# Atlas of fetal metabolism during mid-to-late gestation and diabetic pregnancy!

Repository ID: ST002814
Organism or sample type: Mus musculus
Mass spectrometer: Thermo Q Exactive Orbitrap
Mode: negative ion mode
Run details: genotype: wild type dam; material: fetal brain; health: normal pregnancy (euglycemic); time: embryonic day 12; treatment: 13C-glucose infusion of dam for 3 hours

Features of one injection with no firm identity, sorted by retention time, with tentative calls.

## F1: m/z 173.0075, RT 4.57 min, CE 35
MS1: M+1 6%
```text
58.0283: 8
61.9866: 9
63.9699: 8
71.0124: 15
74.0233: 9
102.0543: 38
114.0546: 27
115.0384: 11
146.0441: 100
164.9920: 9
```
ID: Best ion formula, uncertain: C6H5O6-. This ion alone may not settle the call. Some main peaks are unassigned, so the spectrum may be mixed.

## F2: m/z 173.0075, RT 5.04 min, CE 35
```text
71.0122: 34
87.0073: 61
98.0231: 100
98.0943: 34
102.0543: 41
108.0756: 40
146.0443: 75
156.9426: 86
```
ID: Best ion formula, uncertain: C6H5O6-. This ion alone may not settle the call. Some main peaks are unassigned, so the spectrum may be mixed. The spectrum may be mixed.

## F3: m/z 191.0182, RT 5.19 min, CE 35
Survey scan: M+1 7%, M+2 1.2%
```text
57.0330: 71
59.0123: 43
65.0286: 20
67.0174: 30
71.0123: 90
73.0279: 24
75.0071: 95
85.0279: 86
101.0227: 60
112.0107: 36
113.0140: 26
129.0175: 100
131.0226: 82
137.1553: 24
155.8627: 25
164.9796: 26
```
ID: Best ion formula, uncertain: C6H7O7-. A better scan would help confirm this. Some main peaks are unassigned, so the spectrum may be mixed.
